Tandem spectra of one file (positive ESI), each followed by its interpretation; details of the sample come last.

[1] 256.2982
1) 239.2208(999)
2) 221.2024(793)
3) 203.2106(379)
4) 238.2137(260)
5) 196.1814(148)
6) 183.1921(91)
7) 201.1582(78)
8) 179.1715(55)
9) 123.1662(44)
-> Ion formula probably C17H38N+. Some main peaks are unassigned, so the spectrum may be mixed. RT 32.9 min.

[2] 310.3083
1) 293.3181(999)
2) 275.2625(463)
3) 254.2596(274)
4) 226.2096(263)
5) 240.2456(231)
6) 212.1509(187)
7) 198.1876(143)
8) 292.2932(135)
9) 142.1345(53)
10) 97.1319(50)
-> Ion formula probably C20H40NO+. RT 32.8 min.

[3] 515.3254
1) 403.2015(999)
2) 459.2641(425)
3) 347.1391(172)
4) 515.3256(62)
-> C31H48O4P+; most likely C31H47O4P as [M+H]+. No structure assigned. RT 32.1 min.
Fragment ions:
347.1391 C19H24O4P+
403.2015 C23H32O4P+
459.2641 C27H40O4P+ loss of C4H8
515.3256 C31H48O4P+ precursor

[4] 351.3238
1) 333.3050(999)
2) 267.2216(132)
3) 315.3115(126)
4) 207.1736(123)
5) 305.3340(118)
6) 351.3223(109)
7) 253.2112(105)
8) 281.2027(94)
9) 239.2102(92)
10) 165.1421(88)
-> Composition C23H43O2+; not identified further. This scan alone may not settle the call. Some main peaks are unassigned, so the spectrum may be mixed. RT 33.7 min.

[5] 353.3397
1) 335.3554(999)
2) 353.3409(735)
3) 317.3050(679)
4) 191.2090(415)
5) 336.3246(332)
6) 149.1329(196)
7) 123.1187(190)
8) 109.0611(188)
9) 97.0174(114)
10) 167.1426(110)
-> Composition C23H45O2+; not identified further. This scan alone may not settle the call. Some main peaks are unassigned, so the spectrum may be mixed. RT 32.0 min.

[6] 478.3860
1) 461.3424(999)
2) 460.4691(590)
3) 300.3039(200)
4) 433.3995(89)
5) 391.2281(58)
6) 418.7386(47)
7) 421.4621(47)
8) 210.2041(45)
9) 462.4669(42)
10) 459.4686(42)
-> Ion formula probably C29H52NO4+. This scan alone may not settle the call. Some main peaks are unassigned, so the spectrum may be mixed. RT 33.7 min.

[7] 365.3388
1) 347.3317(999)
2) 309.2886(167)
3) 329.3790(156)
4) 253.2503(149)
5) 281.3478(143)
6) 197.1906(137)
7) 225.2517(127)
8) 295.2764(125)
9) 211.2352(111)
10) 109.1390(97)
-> Composition C24H45O2+; not identified further. This scan alone may not settle the call. RT 34.0 min.

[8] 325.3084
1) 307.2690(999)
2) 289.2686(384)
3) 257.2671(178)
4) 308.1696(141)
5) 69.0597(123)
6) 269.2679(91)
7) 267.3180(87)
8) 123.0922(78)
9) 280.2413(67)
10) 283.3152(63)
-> Composition C21H41O2+; not identified further. This scan alone may not settle the call. Some main peaks are unassigned, so the spectrum may be mixed. RT 32.5 min.

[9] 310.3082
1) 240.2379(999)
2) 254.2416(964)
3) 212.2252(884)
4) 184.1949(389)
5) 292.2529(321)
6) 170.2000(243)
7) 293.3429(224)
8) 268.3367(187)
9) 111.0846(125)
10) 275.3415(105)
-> Ion formula probably C20H40NO+. This scan alone may not settle the call. Some main peaks are unassigned, so the spectrum may be mixed. RT 33.9 min.

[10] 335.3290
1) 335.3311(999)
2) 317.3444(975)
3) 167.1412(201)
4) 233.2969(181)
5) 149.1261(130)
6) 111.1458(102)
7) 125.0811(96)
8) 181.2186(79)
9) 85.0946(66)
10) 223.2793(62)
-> Composition C23H43O+; not identified further. This scan alone may not settle the call. Some main peaks are unassigned, so the spectrum may be mixed. RT 34.1 min.

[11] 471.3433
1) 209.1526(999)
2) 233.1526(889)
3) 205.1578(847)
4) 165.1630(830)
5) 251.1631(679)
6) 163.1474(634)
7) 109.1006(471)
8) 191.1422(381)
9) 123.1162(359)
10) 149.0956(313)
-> C30H47O4+; most likely C30H46O4 as [M+H]+. No structure assigned. RT 31.9 min.
Fragment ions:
109.1006 C8H13+
123.1162 C9H15+
149.0956 C10H13O+
163.1474 C12H19+
165.1630 C12H21+
191.1422 C13H19O+
205.1578 C14H21O+
209.1526 C13H21O2+
233.1526 C15H21O2+
251.1631 C15H23O3+

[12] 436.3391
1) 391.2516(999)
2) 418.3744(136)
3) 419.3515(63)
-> Ion formula probably C26H46NO4+. Some main peaks are unassigned, so the spectrum may be mixed. RT 33.2 min.

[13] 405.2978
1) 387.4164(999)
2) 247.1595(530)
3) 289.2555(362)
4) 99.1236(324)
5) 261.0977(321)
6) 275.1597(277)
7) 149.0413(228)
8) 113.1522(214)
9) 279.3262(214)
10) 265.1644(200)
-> Composition C25H41O4+; not identified further. This scan alone may not settle the call. Some main peaks are unassigned, so the spectrum may be mixed. RT 33.0 min.

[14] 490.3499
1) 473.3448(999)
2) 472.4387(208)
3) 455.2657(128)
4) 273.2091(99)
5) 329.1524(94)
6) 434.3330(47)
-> Ion formula probably C29H48NO5+. This scan alone may not settle the call. Some main peaks are unassigned, so the spectrum may be mixed. RT 33.8 min.

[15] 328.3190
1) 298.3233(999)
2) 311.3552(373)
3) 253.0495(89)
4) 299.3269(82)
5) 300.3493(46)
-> Ion formula probably C20H42NO2+. RT 32.6 min.

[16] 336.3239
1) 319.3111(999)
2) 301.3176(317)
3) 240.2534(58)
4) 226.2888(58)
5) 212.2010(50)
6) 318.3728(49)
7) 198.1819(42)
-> Composition C22H42NO+; not identified further. This scan alone may not settle the call. Some main peaks are unassigned, so the spectrum may be mixed. RT 33.1 min.

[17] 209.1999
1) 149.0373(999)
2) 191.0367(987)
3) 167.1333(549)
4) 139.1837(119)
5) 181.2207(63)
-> Composition C13H25N2+; not identified further. This scan alone may not settle the call. Some main peaks are unassigned, so the spectrum may be mixed. RT 32.1 min.

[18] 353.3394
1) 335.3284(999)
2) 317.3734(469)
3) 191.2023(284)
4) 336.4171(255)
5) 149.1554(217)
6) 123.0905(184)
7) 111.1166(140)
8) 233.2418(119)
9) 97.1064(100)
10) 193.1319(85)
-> C23H45O2+; most likely C23H44O2 as [M+H]+. No structure assigned. RT 34.2 min.

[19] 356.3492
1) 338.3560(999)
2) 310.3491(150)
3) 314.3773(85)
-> Ion formula probably C22H46NO2+. This scan alone may not settle the call. RT 34.0 min.

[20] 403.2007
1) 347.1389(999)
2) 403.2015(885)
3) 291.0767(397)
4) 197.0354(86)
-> Ion formula probably C23H32O4P+. RT 32.7 min.
Structure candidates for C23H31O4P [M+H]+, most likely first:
Cc1cc2c(c(C(C)(C)C)c1)OP(=O)(O)Oc1c(cc(C)cc1C(C)(C)C)C2, p=0.24
not listed, p=0.76
Fragment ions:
197.0354 C9H10O3P+
291.0767 C15H16O4P+
347.1389 C19H24O4P+ loss of C4H8
403.2015 C23H32O4P+ precursor

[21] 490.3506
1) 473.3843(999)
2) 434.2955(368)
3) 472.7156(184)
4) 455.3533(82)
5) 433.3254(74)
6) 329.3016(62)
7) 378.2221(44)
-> Ion formula probably C29H48NO5+. This scan alone may not settle the call. Some main peaks are unassigned, so the spectrum may be mixed. RT 32.7 min.

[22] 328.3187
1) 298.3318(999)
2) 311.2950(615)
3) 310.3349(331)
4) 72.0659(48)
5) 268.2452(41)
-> Ion formula probably C20H42NO2+. RT 33.8 min.

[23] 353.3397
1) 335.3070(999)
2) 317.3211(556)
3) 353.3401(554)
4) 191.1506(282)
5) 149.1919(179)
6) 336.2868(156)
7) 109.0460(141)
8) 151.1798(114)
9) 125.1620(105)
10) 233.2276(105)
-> Composition C23H45O2+; not identified further. This scan alone may not settle the call. Some main peaks are unassigned, so the spectrum may be mixed. RT 33.2 min.

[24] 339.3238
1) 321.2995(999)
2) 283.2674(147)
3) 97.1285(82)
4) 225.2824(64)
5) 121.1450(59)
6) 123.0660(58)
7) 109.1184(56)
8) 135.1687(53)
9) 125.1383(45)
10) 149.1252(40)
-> Ion formula probably C22H43O2+. Some main peaks are unassigned, so the spectrum may be mixed. RT 32.3 min.

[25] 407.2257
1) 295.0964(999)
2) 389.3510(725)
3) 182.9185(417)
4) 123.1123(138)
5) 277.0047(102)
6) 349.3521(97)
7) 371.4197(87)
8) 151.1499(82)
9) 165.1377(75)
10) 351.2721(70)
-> Ion formula probably C20H39O4S2+. This scan alone may not settle the call. Some main peaks are unassigned, so the spectrum may be mixed. RT 32.9 min.

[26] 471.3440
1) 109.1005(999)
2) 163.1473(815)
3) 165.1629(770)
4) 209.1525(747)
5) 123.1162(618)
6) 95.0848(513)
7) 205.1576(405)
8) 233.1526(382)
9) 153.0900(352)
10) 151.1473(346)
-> C30H47O4+; most likely C30H46O4 as [M+H]+. No structure assigned. RT 33.0 min.
Fragment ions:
95.0848 C7H11+
109.1005 C8H13+
123.1162 C9H15+
151.1473 C11H19+
153.0900 C9H13O2+
163.1473 C12H19+
165.1629 C12H21+
205.1576 C14H21O+
209.1525 C13H21O2+
233.1526 C15H21O2+

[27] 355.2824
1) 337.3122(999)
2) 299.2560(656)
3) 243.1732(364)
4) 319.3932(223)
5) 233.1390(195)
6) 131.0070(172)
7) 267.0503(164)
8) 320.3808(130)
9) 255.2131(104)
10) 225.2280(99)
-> Ion formula probably C21H39O4+. RT 32.4 min.

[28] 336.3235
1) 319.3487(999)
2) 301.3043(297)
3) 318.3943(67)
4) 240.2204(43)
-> Composition C22H42NO+; not identified further. This scan alone may not settle the call. Some main peaks are unassigned, so the spectrum may be mixed. RT 32.1 min.

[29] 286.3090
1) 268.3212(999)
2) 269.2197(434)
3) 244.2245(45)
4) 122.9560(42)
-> Ion formula probably C18H40NO+. RT 33.2 min.

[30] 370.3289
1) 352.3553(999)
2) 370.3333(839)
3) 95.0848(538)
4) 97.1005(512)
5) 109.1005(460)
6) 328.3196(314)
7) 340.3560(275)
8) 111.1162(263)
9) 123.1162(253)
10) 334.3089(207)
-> Neutral losses: 2 H2O to 334.3089, C2H2O to 328.3196. By mass alone: 123.1162 C9H15+, 111.1162 C8H15+, 109.1005 C8H13+, 97.1005 C7H13+, 95.0848 C7H11+. Formula: undetermined. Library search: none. RT 33.3 min.

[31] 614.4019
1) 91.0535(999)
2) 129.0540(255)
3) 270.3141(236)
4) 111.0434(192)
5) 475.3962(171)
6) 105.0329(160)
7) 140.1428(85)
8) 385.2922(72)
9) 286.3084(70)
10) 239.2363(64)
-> Ion formula probably C36H56NO7+. This scan alone may not settle the call. RT 32.6 min.
Fragment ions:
91.0535 C7H7+
105.0329 C7H5O+
111.0434 C6H7O2+
129.0540 C6H9O3+
239.2363 C16H31O+
270.3141 C18H40N+
286.3084 C18H40NO+
385.2922 C22H41O5+

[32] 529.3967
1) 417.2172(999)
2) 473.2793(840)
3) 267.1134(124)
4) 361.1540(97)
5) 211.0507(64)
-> Ion formula probably C32H53N2O4+. Another ion of the same compound would help confirm this. Some main peaks are unassigned, so the spectrum may be mixed. RT 32.5 min.

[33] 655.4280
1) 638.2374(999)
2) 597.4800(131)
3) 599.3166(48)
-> Ion formula probably C38H59N2O7+. Another ion of the same compound would help confirm this. Some main peaks are unassigned, so the spectrum may be mixed. RT 33.8 min.

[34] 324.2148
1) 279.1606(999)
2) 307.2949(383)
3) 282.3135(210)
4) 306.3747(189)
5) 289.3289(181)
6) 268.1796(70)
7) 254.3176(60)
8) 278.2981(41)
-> Ion formula probably C18H30NO4+. RT 33.5 min.

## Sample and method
Organism: Homo sapiens
Mass spectrometer: LTQ Orbitrap Velos
Run details: method: lipidomics, positive mode, HSS T3 column, LTQ Orbitrap Velos; time: 12 h; extract: MPLEx chloroform phase (lipids); material: primary human microvascular endothelial cells; treatment: icMERS-CoV infection
Title: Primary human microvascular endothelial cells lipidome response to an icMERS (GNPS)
Keywords: omics, lipidomics, MERS-CoV
MassIVE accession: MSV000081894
